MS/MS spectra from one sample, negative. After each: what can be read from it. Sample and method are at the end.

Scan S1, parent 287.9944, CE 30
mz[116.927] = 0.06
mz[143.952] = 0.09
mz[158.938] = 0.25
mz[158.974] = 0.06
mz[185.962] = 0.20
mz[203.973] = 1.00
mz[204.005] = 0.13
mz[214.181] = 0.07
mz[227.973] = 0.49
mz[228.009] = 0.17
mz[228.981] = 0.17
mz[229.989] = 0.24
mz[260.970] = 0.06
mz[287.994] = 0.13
Reads as inorganic or metal-containing ion. Confidence 0.80. The spectrum may be mixed. Retention time: 12.6 min.

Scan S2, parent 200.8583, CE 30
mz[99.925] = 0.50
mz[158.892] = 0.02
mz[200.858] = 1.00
Reads as inorganic or metal-containing ion. This scan alone may not settle the call. Confidence 0.78. Retention time: 12.6 min.

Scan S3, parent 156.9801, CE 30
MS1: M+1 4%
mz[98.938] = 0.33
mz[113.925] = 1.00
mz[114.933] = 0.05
Reads as inorganic or metal-containing ion. Confidence 0.80. Retention time: 12.6 min.

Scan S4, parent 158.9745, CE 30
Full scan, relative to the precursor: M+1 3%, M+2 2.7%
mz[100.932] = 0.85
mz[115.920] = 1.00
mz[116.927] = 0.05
Reads as inorganic or metal-containing ion. Confidence 0.80. Retention time: 12.6 min.

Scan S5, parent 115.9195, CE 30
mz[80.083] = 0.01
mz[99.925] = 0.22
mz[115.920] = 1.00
Reads as inorganic or metal-containing ion. This scan alone may not settle the call. Confidence 0.78. Retention time: 12.6 min.

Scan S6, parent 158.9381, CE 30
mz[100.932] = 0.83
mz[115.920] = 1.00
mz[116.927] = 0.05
Reads as inorganic or metal-containing ion. Confidence 0.80. The spectrum may be mixed. Retention time: 12.6 min.

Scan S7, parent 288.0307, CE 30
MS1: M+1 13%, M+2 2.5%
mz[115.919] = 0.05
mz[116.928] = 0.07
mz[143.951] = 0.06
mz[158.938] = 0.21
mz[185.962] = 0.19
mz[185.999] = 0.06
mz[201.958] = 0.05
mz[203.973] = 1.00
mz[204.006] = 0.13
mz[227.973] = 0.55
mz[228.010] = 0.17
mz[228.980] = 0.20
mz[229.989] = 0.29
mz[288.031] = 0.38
Reads as inorganic or metal-containing ion. Confidence 0.80. Retention time: 12.7 min.

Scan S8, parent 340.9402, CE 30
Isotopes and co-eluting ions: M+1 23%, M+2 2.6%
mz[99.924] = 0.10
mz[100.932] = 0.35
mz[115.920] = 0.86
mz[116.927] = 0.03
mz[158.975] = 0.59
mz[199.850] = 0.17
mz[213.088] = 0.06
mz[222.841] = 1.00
Reads as inorganic or metal-containing ion. Confidence 0.80. Retention time: 12.7 min.

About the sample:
Species: Homo sapiens
Instrument: Thermo Q Exactive HF hybrid Orbitrap
Sample metadata: treatment: fatty acid supplementation; method: reversed phase C18, negative mode; genotype: wild type; material: iPSC-derived cardiomyocytes; time: 12 days; mass range: lowmz
Title: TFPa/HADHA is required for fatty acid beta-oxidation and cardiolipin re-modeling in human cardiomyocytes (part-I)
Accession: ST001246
